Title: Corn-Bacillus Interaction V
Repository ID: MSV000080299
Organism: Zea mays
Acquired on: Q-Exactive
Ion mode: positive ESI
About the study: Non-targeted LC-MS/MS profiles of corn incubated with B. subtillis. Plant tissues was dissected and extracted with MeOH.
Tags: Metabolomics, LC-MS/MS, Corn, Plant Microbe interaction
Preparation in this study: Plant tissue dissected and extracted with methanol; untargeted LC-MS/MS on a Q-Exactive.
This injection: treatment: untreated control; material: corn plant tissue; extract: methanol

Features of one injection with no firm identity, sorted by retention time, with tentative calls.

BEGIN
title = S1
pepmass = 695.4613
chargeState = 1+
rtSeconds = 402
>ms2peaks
695.4656 / 27% <precursor>
678.6899 / 9%
599.4972 / 19%
598.4896 / 53%
597.4854 / 100% <C37H66NaO4+ loss of H3PO4>
577.5162 / 4%
576.5081 / 22%
575.5048 / 45% <C35H68NaO4+>
447.3556 / 11%
282.2817 / 4%
264.2725 / 5%
233.1775 / 8%
212.1350 / 8%
190.1228 / 12%
177.1150 / 10%
175.1355 / 12%
168.1069 / 23%
146.0939 / 24%
134.9832 / 5%
133.0860 / 18%
124.0808 / 27%
120.9662 / 52%
117.0911 / 25% <C6H13O2+>
115.0768 / 11%
109.1011 / 19% <C8H13+>
107.0864 / 5% <C8H11+>
102.0677 / 34%
97.1021 / 11% <C7H13+>
95.0855 / 34% <C7H11+>
93.0709 / 9% <C7H9+>
89.0598 / 20%
87.0441 / 19% <C4H7O2+>
85.1019 / 5% <C6H13+>
83.0865 / 12% <C6H11+>
81.0700 / 27% <C6H9+>
80.0546 / 23%
END
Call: Ion C37H69NaO8P+, likely [M+Na]+ of C37H69O8P; structure open. Likely class: Glycerophospholipids. Estimated probability 0.88.

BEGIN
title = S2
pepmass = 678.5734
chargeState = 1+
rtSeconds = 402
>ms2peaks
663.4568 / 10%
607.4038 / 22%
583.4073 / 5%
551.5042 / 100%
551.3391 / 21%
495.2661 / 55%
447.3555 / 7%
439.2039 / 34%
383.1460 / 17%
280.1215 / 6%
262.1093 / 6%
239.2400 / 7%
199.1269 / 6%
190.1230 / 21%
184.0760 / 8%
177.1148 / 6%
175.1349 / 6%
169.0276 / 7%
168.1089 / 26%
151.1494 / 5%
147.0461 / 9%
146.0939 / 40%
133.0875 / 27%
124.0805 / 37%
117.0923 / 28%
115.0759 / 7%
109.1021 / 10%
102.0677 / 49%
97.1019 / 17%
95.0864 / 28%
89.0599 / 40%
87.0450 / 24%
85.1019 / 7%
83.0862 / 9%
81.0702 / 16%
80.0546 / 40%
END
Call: By mass alone: 115.0759 C6H11O2+, 109.1021 C8H13+, 97.1019 C7H13+, 95.0864 C7H11+, 89.0599 C4H9O2+, 87.0450 C4H7O2+, 85.1019 C6H13+, 83.0862 C6H11+, 81.0702 C6H9+. Commonly read as 89.0599 (polyethylene glycol unit), though other structures fit.

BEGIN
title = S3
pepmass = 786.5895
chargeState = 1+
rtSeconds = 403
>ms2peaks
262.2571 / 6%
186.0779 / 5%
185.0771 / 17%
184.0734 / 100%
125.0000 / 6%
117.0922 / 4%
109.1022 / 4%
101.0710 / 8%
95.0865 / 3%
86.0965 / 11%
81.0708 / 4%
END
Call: By mass alone: 101.0710 C4H9N2O+, 86.0965 C5H12N+.

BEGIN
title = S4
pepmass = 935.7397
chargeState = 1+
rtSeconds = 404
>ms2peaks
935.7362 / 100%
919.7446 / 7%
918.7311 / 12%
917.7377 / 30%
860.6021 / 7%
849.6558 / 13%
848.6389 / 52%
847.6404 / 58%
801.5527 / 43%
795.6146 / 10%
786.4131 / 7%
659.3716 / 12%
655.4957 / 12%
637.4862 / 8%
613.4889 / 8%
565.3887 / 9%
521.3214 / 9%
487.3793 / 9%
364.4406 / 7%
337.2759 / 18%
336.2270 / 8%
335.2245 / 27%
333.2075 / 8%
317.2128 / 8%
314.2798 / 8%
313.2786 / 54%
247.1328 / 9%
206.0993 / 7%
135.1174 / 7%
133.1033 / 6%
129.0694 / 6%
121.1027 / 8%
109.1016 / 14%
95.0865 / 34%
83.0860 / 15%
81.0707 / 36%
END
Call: By mass alone: 135.1174 C10H15+, 129.0694 C10H9+, 109.1016 C8H13+, 95.0865 C7H11+, 83.0860 C6H11+, 81.0707 C6H9+.

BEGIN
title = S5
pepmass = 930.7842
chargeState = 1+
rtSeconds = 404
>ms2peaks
764.5801 / 28%
644.3456 / 10%
613.4930 / 13%
601.5259 / 11%
597.4960 / 10%
447.3546 / 26%
339.2983 / 9%
337.2790 / 14%
335.2640 / 26%
313.2740 / 49% <C19H37O3+>
293.2146 / 10%
277.2204 / 42%
261.2259 / 29%
173.1345 / 11%
161.1346 / 29%
151.1132 / 11%
149.1344 / 33%
135.1181 / 24%
133.1027 / 31%
131.0867 / 11%
123.1180 / 14%
121.1015 / 52% <C9H13+>
119.0870 / 26%
117.0921 / 14% <C6H13O2+>
109.1011 / 46% <C8H13+>
107.0864 / 28% <C8H11+>
105.0710 / 28%
97.1018 / 14% <C7H13+>
97.0656 / 10% <C6H9O+>
95.0856 / 82% <C7H11+>
93.0700 / 72% <C7H9+>
91.0547 / 21% <C7H7+>
85.0653 / 9% <C5H9O+>
83.0866 / 28% <C6H11+>
81.0700 / 100% <C6H9+>
79.0551 / 42% <C6H7+>
END
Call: Ion formula probably C57H104NO8+. Estimated probability 0.80.

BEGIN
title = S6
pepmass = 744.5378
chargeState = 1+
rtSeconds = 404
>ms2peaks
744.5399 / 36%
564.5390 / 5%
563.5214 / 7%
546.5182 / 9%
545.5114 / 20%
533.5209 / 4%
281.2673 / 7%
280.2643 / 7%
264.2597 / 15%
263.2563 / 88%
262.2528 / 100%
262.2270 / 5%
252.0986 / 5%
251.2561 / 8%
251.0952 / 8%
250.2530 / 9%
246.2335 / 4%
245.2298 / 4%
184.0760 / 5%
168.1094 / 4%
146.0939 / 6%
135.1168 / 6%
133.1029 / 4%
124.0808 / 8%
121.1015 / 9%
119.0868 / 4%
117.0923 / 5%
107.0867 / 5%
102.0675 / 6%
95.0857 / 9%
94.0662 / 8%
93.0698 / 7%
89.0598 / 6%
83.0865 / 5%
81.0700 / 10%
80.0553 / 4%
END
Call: By mass alone: 135.1168 C10H15+, 121.1015 C9H13+, 95.0857 C7H11+, 93.0698 C7H9+, 89.0598 C4H9O2+, 81.0700 C6H9+.

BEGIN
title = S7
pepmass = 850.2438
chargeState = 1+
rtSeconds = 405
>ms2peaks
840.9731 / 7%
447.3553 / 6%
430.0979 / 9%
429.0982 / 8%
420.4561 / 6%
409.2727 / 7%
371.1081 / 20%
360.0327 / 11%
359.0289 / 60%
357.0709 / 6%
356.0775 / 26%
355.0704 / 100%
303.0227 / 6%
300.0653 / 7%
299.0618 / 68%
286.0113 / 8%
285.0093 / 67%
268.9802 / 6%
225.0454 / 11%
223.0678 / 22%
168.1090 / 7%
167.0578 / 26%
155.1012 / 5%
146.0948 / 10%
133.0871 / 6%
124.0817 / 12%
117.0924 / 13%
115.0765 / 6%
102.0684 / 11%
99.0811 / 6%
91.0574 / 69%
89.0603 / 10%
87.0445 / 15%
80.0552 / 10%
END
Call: Likely siloxane background ion. Estimated probability 0.95.

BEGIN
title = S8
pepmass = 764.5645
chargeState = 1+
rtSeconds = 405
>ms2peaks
764.5651 / 100% <precursor>
602.5135 / 1%
584.5132 / 1%
576.5068 / 1%
575.5045 / 1%
483.3155 / 1%
482.3086 / 3%
348.2867 / 1% <C20H39NNaO2+>
308.1490 / 1% <C16H22NO5+>
185.0425 / 1% <C6H10NaO5+>
117.0922 / 1%
102.0685 / 1%
95.0853 / 1% <C7H11+>
END
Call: A weak lead: HexCer 36:2;O3, C42H79NO9, [M+Na]+. Estimated probability 0.59.

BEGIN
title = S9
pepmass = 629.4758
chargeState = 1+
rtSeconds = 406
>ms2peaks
629.4755 / 100% <precursor>
617.4818 / 1%
374.2430 / 1%
373.2346 / 15% <C21H34NaO4+>
318.2110 / 7%
317.2085 / 31% <C18H30NaO3+>
313.2790 / 4%
109.1016 / 1%
81.0707 / 2% <C6H9+>
END
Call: Ion formula probably C37H66NaO6+.

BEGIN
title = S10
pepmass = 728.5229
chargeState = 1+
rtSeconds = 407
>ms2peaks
601.5162 / 23% <C39H69O4+>
600.5070 / 54%
599.5037 / 100% <C39H67O4+>
447.3467 / 5% <C28H47O4+>
337.2735 / 6% <C21H37O3+>
263.2368 / 10% <C18H31O+>
175.1479 / 4% <C13H19+>
169.0261 / 12% <C4H10O5P+>
161.1326 / 6% <C12H17+>
149.1327 / 5% <C11H17+>
147.1169 / 5% <C11H15+>
137.1325 / 5% <C10H17+>
135.1168 / 8% <C10H15+>
133.1012 / 7% <C10H13+>
123.1169 / 12% <C9H15+>
121.1012 / 12% <C9H13+>
119.0856 / 5% <C9H11+>
112.9998 / 5% <CH6O4P+>
109.1012 / 19% <C8H13+>
107.0856 / 10% <C8H11+>
105.0700 / 6% <C8H9+>
97.1013 / 6% <C7H13+>
95.0856 / 39% <C7H11+>
93.0699 / 14% <C7H9+>
91.0543 / 7% <C7H7+>
83.0857 / 9% <C6H11+>
82.0734 / 3%
81.0701 / 47% <C6H9+>
79.0545 / 10% <C6H7+>
END
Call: [M+NH4]+ of C40H71O8P; probably CCCCCC=CCC=CCCCCCCCC(=O)OCC(COP(=O)(O)OC)OC(=O)CCCCCCCC=CCC=CCCCCC or a near isomer. Estimated probability 0.72.
Candidates for C40H71O8P [M+NH4]+, with the chance of each: CCCCCC=CCC=CCCCCCCCC(=O)OCC(COP(=O)(O)OC)OC(=O)CCCCCCCC=CCC=CCCCCC, p=0.72; CCC=CCC=CCC=CCCCCCCCCCC(=O)OC(COC(=O)CCCCCCCC=CCCCCCC)COP(=O)(O)OC, p=0.03; something else, p=0.25

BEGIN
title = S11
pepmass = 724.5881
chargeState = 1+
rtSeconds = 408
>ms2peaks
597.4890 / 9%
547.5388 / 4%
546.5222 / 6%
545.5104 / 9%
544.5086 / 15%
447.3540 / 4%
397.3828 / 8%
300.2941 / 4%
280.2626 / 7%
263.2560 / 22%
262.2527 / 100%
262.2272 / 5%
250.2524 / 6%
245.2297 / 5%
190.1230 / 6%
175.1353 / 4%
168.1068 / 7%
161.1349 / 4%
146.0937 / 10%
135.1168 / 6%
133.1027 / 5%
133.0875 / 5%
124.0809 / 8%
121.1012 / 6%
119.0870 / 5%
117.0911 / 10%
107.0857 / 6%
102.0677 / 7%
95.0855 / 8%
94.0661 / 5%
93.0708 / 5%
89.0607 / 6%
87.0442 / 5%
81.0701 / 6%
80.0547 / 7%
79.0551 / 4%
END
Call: By mass alone: 135.1168 C10H15+, 121.1012 C9H13+, 107.0857 C8H11+, 95.0855 C7H11+, 89.0607 C4H9O2+, 87.0442 C4H7O2+, 81.0701 C6H9+.

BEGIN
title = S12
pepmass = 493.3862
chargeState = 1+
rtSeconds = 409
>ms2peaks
493.3865 / 100% <precursor>
382.2725 / 12%
381.2618 / 38% <C20H38NaO5+>
269.1386 / 6%
249.7527 / 3%
164.8979 / 3%
105.8560 / 3%
79.0640 / 3%
END
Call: Ion formula probably C28H54NaO5+. A better scan would help confirm this. Estimated probability 0.81.
Candidates for C28H54O5 [M+Na]+, with the chance of each: hexadecyl 2-(2-octan-4-yloxy-2-oxoethoxy)acetate, CCCCCCCCCCCCCCCCOC(=O)COCC(=O)OC(CCC)CCCC, p=0.10; something else, p=0.90

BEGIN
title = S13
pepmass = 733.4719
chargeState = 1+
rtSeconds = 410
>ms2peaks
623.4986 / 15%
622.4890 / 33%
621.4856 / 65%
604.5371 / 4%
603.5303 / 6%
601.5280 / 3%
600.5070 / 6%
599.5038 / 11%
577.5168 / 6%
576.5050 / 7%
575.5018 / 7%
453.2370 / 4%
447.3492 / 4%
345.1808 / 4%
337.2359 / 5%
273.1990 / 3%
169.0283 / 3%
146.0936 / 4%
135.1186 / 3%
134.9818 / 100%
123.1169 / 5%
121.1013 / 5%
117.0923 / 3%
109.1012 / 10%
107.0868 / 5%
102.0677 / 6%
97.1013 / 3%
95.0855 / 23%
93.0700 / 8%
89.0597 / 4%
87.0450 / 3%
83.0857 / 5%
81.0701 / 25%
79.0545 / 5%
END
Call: By mass alone: 123.1169 C9H15+, 109.1012 C8H13+, 95.0855 C7H11+, 93.0700 C7H9+, 83.0857 C6H11+, 81.0701 C6H9+, 79.0545 C6H7+.

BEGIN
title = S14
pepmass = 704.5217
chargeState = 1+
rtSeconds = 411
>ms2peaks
607.4050 / 3%
577.5155 / 19%
576.5072 / 52%
575.5034 / 100% <C37H67O4+>
495.2659 / 5%
447.3485 / 7%
263.2363 / 5% <C18H31O+>
239.2367 / 6% <C16H31O+>
190.1224 / 4%
177.1147 / 4%
169.0260 / 11% <C4H10O5P+>
168.1069 / 5%
146.0956 / 5%
137.1328 / 5% <C10H17+>
135.1185 / 5%
133.1027 / 4%
133.0860 / 5%
124.0822 / 9%
123.1169 / 10% <C9H15+>
121.1010 / 5% <C9H13+>
117.0910 / 6% <C6H13O2+>
112.9998 / 5% <CH6O4P+>
109.1012 / 20% <C8H13+>
107.0867 / 5%
102.0676 / 9%
97.1011 / 8% <C7H13+>
95.0856 / 39% <C7H11+>
93.0700 / 8% <C7H9+>
91.0551 / 4%
89.0597 / 7%
87.0441 / 6% <C4H7O2+>
85.1012 / 11% <C6H13+>
83.0857 / 15% <C6H11+>
81.0700 / 35% <C6H9+>
80.0545 / 5%
79.0544 / 7% <C6H7+>
END
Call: Ion C38H75NO8P+, likely [M+NH4]+ of C38H71O8P; structure open. Likely class: Glycerophospholipids. Estimated probability 0.95.
Candidates for C38H71O8P [M+NH4]+, with the chance of each: CCCCCC=CCC=CCCCCCCCC(=O)OC(COC(=O)CCCCCCCCCCCCCCC)COP(=O)(O)OC, p=0.30; CCCCCC=CCC=CCCCCCCCC(=O)OCC(COP(=O)(O)OC)OC(=O)CCCCCCCCCCCCCCC (in silico), p=0.04; something else, p=0.66

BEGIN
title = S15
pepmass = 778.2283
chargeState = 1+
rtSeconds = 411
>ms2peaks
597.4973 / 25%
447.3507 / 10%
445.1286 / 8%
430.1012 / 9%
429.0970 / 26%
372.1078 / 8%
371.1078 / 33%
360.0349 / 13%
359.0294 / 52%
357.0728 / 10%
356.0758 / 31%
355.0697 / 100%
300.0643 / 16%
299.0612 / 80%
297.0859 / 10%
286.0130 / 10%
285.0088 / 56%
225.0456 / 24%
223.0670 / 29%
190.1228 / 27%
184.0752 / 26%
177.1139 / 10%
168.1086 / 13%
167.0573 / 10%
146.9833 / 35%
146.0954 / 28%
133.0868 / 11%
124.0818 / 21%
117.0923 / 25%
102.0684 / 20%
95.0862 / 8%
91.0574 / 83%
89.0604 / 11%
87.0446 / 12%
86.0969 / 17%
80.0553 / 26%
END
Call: Likely siloxane background ion. Estimated probability 0.95.
